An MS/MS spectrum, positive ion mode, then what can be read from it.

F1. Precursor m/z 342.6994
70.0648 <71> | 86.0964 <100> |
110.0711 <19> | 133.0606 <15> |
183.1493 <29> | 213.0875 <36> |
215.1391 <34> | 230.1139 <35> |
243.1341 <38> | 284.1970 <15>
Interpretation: Small ions: 86.0964 C5H12N+, 70.0648 C4H8N+. Commonly read as 86.0964 (leucine or isoleucine immonium), 70.0648 (proline immonium), though other structures fit. No confident formula. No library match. RT 4.0 min.

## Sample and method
Sample origin: Burkholderia
MS platform: impact
Sample: medium: LB; strain: Burkholderia multivorans ATCC 17616; extract: solid-phase extraction; time: 24 h
Dataset: Burkholderia trimethoprim LB
Keywords: Burkholderia, Trimethoprim
MassIVE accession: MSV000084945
